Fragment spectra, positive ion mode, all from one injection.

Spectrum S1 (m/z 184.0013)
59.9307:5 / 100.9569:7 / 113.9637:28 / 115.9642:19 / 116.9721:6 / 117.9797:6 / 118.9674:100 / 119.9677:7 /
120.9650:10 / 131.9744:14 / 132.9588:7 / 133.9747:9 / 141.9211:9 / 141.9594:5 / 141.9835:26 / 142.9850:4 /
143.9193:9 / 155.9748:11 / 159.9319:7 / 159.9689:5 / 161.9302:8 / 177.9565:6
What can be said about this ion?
Likely inorganic or metal-containing ion. Elutes at 712 s.

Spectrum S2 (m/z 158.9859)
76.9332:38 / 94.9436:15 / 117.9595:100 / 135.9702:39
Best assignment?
Likely inorganic or metal-containing ion. Elutes at 712 s.

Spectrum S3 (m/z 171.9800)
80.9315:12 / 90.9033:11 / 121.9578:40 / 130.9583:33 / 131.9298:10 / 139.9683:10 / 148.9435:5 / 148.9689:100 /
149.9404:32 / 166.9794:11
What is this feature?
Likely inorganic or metal-containing ion. Elutes at 712 s.

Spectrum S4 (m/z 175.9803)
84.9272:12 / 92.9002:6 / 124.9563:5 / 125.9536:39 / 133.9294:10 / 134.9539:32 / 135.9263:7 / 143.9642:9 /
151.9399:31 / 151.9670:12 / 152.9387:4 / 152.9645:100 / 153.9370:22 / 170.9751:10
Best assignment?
Likely inorganic or metal-containing ion. Elutes at 713 s.

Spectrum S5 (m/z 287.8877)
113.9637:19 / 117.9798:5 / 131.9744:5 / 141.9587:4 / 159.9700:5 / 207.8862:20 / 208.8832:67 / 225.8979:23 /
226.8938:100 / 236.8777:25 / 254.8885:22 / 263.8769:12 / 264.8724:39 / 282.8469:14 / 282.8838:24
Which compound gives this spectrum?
Likely inorganic or metal-containing ion. Elutes at 713 s.

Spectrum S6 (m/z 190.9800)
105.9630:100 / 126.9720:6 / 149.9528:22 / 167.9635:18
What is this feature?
Likely inorganic or metal-containing ion. Elutes at 713 s.

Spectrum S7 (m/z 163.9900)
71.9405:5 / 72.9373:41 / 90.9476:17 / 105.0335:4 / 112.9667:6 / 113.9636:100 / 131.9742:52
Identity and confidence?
Likely inorganic or metal-containing ion. Elutes at 714 s.

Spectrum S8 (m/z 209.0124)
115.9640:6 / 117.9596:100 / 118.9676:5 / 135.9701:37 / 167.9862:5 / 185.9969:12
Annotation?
Likely inorganic or metal-containing ion. Elutes at 715 s.

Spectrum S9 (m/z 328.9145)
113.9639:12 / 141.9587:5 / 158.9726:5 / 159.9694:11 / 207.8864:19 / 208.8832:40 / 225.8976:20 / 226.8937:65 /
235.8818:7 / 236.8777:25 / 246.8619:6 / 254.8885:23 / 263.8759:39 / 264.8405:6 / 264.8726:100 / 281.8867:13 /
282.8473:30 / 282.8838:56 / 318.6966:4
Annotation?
Likely inorganic or metal-containing ion. Elutes at 715 s.

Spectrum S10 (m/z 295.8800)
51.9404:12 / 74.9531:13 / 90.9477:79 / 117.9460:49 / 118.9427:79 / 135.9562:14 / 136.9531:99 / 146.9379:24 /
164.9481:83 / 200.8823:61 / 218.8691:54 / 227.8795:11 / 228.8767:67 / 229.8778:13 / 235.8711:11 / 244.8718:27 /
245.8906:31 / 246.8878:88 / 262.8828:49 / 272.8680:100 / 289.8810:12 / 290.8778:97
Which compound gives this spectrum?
Likely inorganic or metal-containing ion. Elutes at 715 s.

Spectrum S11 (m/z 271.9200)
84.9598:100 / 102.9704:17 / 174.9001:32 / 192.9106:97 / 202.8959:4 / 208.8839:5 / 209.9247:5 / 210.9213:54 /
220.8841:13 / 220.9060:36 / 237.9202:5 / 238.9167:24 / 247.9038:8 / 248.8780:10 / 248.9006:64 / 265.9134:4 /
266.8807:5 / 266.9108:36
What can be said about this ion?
Likely inorganic or metal-containing ion. Elutes at 715 s.

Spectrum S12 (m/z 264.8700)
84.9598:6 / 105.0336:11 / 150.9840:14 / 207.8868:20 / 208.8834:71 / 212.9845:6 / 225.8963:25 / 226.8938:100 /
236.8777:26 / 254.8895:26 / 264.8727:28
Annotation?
Likely inorganic or metal-containing ion. Elutes at 716 s.

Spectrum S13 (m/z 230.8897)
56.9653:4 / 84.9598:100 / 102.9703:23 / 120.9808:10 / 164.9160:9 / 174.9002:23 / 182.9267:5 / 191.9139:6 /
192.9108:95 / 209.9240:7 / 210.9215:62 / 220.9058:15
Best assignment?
Likely inorganic or metal-containing ion. Elutes at 716 s.

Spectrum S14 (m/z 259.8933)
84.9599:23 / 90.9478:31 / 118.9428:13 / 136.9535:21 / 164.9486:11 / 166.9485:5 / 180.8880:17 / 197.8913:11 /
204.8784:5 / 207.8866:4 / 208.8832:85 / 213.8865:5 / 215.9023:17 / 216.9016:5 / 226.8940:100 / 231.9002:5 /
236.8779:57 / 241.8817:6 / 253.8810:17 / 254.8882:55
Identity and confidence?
Likely inorganic or metal-containing ion. Elutes at 717 s.

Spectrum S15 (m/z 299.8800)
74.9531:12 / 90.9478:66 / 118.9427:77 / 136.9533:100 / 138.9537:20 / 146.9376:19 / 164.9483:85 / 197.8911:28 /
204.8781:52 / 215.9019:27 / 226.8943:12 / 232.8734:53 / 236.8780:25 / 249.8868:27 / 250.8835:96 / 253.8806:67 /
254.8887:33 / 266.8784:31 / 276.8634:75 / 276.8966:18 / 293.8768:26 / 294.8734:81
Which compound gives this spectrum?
Likely inorganic or metal-containing ion. Elutes at 717 s.

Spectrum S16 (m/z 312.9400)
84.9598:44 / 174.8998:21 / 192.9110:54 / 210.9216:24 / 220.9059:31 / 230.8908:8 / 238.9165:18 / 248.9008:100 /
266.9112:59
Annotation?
Likely inorganic or metal-containing ion. Elutes at 719 s.

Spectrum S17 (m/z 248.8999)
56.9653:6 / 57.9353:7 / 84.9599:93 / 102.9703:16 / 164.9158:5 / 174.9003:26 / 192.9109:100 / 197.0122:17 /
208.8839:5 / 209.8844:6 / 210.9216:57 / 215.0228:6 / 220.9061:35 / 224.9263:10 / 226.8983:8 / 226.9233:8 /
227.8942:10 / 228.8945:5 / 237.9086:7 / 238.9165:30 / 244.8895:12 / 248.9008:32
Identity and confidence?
Likely inorganic or metal-containing ion. Elutes at 720 s.

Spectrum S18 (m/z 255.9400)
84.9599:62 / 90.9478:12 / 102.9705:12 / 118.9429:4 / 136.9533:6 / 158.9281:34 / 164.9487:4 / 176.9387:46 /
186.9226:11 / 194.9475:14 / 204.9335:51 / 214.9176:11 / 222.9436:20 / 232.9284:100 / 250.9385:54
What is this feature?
Likely inorganic or metal-containing ion. Elutes at 721 s.

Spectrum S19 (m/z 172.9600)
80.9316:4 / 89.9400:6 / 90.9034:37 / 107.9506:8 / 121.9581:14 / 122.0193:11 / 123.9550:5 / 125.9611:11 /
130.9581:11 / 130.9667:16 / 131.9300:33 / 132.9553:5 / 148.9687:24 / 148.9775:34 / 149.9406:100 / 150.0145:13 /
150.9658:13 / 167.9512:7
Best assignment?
Likely inorganic or metal-containing ion. Elutes at 722 s.

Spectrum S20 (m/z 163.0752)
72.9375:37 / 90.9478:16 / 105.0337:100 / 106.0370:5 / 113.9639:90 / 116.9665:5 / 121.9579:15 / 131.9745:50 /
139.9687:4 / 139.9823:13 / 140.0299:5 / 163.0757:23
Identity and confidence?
Ion formula C10H11O2+; adduct and structure open. Much of the strong signal is not assigned to this ion. Elutes at 725 s.

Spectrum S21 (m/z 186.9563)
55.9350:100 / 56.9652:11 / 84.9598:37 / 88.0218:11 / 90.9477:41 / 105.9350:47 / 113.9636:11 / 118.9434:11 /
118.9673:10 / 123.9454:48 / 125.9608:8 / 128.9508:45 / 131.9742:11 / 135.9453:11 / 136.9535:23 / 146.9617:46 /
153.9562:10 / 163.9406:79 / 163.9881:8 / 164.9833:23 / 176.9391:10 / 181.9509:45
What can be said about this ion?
Likely inorganic or metal-containing ion. Elutes at 725 s.

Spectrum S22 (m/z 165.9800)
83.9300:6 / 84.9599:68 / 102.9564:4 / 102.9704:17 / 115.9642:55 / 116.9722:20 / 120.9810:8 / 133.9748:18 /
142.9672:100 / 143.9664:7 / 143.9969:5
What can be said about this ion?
Likely inorganic or metal-containing ion. Elutes at 725 s.

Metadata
MS platform: Q Exactive
Run type: blank
Method: C18 RP-UHPLC Q Exactive positive
Project: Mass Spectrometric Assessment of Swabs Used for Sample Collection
